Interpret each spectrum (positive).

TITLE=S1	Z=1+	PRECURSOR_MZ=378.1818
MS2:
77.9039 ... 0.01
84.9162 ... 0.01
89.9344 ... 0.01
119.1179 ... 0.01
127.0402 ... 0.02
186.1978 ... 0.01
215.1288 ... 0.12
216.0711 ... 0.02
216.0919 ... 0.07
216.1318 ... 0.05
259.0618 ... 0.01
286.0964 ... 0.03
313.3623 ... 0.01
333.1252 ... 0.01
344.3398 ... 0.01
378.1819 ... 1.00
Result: Best ion formula, uncertain: C15H30NaO9+. What was isolated is the M+1 isotope of that ion. Eluted at 1.6 min.

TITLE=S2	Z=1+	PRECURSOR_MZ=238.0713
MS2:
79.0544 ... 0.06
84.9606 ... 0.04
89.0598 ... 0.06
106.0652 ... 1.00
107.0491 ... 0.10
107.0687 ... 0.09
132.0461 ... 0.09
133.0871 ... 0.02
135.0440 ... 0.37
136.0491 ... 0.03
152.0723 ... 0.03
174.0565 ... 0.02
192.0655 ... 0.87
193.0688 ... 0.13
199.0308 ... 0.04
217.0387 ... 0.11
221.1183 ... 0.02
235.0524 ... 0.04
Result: Likely 3-[[carboxy(phenyl)methyl]amino]-3-oxopropanoic acid, O=C(O)CC(=O)NC(C(=O)O)c1ccccc1 (C11H11NO5, [M+H]+). Eluted at 1.7 min.
Chance of each structure for C11H11NO5 [M+H]+: 0.72 3-[[carboxy(phenyl)methyl]amino]-3-oxopropanoic acid, O=C(O)CC(=O)NC(C(=O)O)c1ccccc1; 0.28 other
Assigned peaks: 79.0544 C6H7+ from *c1ccccc1; 106.0652 C7H8N+; 107.0491 C7H7O+; 135.0440 C8H7O2+ from *C(C(=O)O)c1ccccc1; 192.0655 C10H10NO3+ (loss of CH2O2)

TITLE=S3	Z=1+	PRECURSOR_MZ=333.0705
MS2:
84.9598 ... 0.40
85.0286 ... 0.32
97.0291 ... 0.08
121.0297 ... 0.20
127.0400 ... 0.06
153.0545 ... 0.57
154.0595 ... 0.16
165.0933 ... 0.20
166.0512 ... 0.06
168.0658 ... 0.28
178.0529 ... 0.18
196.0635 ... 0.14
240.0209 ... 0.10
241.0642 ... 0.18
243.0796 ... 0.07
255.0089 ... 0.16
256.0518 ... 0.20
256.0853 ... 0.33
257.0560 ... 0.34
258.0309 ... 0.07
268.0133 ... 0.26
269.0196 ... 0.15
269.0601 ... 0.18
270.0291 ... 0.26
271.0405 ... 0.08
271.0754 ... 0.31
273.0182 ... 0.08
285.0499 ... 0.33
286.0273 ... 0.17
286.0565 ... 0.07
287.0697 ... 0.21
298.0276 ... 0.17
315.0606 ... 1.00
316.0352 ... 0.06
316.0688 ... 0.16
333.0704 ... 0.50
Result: Neutral losses: H2O to 315.0606. Fragments with one fitting formula: 168.0658 C8H10NO3+, 153.0545 C8H9O3+, 85.0286 C4H5O2+. No confident formula. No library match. Eluted at 2.1 min.

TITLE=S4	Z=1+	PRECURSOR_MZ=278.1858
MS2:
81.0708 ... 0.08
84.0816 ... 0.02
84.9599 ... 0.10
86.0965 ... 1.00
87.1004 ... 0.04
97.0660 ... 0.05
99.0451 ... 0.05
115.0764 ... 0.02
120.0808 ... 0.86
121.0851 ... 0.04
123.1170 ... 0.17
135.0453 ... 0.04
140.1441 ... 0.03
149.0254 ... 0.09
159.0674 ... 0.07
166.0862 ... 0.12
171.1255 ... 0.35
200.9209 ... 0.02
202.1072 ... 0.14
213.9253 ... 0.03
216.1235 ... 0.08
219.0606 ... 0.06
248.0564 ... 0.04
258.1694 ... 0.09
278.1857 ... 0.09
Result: Fragments with one fitting formula: 123.1170 C9H15+, 120.0808 C8H10N+, 86.0965 C5H12N+. Tentative formulas, best first: C15H24N3O2+ 0.17. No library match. Eluted at 2.2 min.

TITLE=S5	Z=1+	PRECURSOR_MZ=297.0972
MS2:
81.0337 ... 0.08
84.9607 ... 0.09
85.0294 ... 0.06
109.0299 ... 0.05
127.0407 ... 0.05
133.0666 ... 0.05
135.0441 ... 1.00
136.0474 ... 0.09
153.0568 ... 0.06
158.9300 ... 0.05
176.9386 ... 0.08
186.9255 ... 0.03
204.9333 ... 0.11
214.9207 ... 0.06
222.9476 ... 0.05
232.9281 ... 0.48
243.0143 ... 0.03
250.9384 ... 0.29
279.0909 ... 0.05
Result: Best ion formula, uncertain: C14H17O7+. Eluted at 2.5 min.
Assigned peaks: 81.0337 C5H5O+; 85.0294 C4H5O2+; 135.0441 C8H7O2+

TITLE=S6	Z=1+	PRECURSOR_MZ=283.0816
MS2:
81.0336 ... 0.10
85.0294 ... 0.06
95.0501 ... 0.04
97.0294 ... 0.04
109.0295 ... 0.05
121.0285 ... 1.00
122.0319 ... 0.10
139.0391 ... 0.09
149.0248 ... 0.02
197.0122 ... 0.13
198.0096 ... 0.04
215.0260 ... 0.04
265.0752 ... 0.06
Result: Composition C13H15O7+; not identified further. A better scan would help confirm this. Eluted at 2.6 min.
Assigned peaks: 81.0336 C5H5O+; 85.0294 C4H5O2+; 97.0294 C5H5O2+; 121.0285 C7H5O2+; 139.0391 C7H7O3+

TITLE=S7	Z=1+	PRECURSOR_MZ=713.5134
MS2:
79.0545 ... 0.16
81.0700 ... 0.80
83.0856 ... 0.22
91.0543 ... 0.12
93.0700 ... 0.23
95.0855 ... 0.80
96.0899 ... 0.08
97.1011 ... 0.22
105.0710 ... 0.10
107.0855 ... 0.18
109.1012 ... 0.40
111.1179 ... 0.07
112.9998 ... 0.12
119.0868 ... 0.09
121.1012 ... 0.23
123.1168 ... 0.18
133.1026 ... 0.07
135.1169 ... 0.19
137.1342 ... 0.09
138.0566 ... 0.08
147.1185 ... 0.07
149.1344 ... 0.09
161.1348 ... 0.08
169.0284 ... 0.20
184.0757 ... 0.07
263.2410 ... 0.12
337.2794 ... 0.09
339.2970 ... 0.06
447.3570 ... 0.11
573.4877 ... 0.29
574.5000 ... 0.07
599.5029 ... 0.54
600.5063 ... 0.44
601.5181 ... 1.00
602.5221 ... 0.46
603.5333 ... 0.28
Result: Fragments with one fitting formula: 135.1169 C10H15+, 123.1168 C9H15+, 121.1012 C9H13+, 109.1012 C8H13+, 107.0855 C8H11+, 97.1011 C7H13+, 95.0855 C7H11+, 93.0700 C7H9+, 91.0543 C7H7+, 83.0856 C6H11+, 81.0700 C6H9+, 79.0545 C6H7+. No confident formula. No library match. Eluted at 5.1 min.

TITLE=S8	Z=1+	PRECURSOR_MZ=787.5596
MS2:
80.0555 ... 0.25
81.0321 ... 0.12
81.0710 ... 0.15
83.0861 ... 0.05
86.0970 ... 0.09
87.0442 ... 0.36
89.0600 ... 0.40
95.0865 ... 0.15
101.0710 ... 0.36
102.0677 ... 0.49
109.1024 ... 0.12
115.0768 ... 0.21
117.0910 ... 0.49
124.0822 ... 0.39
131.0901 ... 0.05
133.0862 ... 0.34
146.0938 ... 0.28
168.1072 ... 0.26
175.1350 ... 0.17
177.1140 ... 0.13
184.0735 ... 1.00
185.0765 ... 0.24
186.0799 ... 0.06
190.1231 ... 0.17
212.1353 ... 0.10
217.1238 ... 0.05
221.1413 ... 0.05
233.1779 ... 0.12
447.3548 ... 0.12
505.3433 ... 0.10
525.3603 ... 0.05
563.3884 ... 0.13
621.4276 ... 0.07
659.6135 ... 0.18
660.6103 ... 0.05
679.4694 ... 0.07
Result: Probably PC 34:4;O, C42H76NO9P, as [M+NH4]+. Eluted at 6.7 min.
Assigned peaks: 83.0861 C6H11+; 86.0970 C5H12N+; 87.0442 C4H7O2+; 95.0865 C7H11+; 101.0710 C4H9N2O+; 117.0910 C6H13O2+; 184.0735 C5H15NO4P+; 190.1231 C12H16NO+; 679.4694 C39H68O7P+

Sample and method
Organism: Zea mays
Instrument: Q-Exactive
Preparation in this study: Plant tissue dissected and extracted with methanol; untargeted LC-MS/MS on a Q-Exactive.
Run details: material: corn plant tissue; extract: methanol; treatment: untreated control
Dataset: Corn-Bacillus Interaction V
